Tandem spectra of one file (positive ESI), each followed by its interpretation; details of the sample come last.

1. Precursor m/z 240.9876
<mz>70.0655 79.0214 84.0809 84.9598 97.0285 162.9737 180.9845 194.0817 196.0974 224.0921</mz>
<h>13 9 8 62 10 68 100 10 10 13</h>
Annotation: No confident formula. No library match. Retention 18 s.

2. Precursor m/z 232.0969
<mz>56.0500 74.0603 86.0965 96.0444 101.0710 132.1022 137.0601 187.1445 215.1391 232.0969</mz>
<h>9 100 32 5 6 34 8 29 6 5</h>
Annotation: Small ions: 137.0601 C8H9O2+, 101.0710 C4H9N2O+, 74.0603 C3H8NO+, 56.0500 C3H6N+. No confident formula. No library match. Retention 31 s.

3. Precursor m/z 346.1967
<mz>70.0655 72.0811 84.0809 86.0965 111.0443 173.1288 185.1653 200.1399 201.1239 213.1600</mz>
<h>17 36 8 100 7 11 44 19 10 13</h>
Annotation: Likely formula C15H27N3O6 ([M+H]+, ion C15H28N3O6+). Likely class: Polypeptides. Confidence 0.94. Retention 34 s.
Fragment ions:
- m/z 70.0655 C4H8N+
- m/z 72.0811 C4H10N+
- m/z 84.0809 C5H10N+
- m/z 86.0965 C5H12N+
- m/z 111.0443 C6H7O2+
- m/z 173.1288 C8H17N2O2+ (C7H11NO4 lost)
- m/z 185.1653 C10H21N2O+ (C5H7NO5 lost)
- m/z 200.1399 C9H18N3O2+ (C6H10O4 lost)
- m/z 201.1239 C9H17N2O3+ (C6H11NO3 lost)
- m/z 213.1600 C11H21N2O2+ (C4H7NO4 lost)
Ranked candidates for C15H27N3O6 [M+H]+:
- Val-Leu-Asp, CC(C)CC(NC(=O)C(N)C(C)C)C(=O)NC(CC(=O)O)C(=O)O 11%
- Val-Ile-Asp, CCC(C)C(NC(=O)C(N)C(C)C)C(=O)NC(CC(=O)O)C(=O)O 5%
- Leu-Val-Asp, CC(C)CC(N)C(=O)NC(C(=O)NC(CC(=O)O)C(=O)O)C(C)C 3%
- none of these 81%

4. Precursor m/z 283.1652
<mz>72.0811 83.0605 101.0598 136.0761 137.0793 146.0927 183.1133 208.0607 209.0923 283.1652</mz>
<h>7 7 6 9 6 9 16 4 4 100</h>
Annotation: Tentative composition C14H23N2O4+. Confidence 0.56. Retention 40 s.
Fragment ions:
- m/z 72.0811 C4H10N+
- m/z 83.0605 C4H7N2+
- m/z 101.0598 C5H9O2+ (C9H14N2O2 lost)
- m/z 136.0761 C8H10NO+ (C6H13NO3 lost)
- m/z 183.1133 C9H15N2O2+ (C5H8O2 lost)
- m/z 209.0923 C10H13N2O3+ (C4H10O lost)
- m/z 283.1652 C14H23N2O4+ (precursor)

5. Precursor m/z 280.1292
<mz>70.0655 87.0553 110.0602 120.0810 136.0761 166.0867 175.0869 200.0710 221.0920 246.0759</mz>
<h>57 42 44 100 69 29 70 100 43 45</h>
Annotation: [M+H]+ of C13H17N3O4; a weak lead is asparaginyl-phenylalanine, NC(=O)CC(N)C(=O)NC(Cc1ccccc1)C(=O)O or something close to it. Likely class: Carboxylic acids and derivatives. Confidence 0.55. Retention 52 s.
Fragment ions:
- m/z 70.0655 C4H8N+
- m/z 87.0553 C3H7N2O+ (C10H11NO3 lost)
- m/z 110.0602 C6H8NO+ (C7H10N2O3 lost)
- m/z 120.0810 C8H10N+ (C5H8N2O4 lost)
- m/z 136.0761 C8H10NO+ (C5H8N2O3 lost)
- m/z 166.0867 C9H12NO2+ (C4H6N2O2 lost)
- m/z 175.0869 C10H11N2O+ (C3H7NO3 lost)
- m/z 200.0710 C12H10NO2+ (CH8N2O2 lost)
- m/z 221.0920 C11H13N2O3+ (C2H5NO lost)
Ranked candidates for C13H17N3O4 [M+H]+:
- asparaginyl-phenylalanine, NC(=O)CC(N)C(=O)NC(Cc1ccccc1)C(=O)O 55%
- none of these 45%

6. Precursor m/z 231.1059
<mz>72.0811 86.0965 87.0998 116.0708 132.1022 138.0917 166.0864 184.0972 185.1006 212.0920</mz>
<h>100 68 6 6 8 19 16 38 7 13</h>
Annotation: Ion formula C10H16NO5+; adduct and structure open. Likely class: Carboxylic acids and derivatives. The selected precursor is its M+1 isotope peak. Confidence 0.98. Retention 55 s.

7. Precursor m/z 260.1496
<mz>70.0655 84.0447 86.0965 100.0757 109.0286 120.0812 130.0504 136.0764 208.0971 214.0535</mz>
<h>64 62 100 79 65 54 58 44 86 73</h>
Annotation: Tentative composition C12H22NO5+. Likely class: Carboxylic acids and derivatives. Confidence 0.80. Retention 82 s.
Fragment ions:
- m/z 70.0655 C4H8N+ (C8H14O5 lost)
- m/z 84.0447 C4H6NO+ (C8H16O4 lost)
- m/z 86.0965 C5H12N+ (C7H10O5 lost)
- m/z 100.0757 C5H10NO+ (C7H12O4 lost)
- m/z 109.0286 C6H5O2+ (C6H17NO3 lost)
- m/z 120.0812 C8H10N+ (C4H12O5 lost)
- m/z 130.0504 C5H8NO3+ (C7H14O2 lost)
- m/z 136.0764 C8H10NO+ (C4H12O4 lost)
- m/z 208.0971 C11H14NO3+ (CH8O2 lost)

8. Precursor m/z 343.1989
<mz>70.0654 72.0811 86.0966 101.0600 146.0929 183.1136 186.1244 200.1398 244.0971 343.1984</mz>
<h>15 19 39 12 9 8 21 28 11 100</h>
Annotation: Small ions: 146.0929 C5H12N3O2+, 101.0600 C5H9O2+, 86.0966 C5H12N+, 72.0811 C4H10N+, 70.0654 C4H8N+. No confident formula. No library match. Retention 115 s.
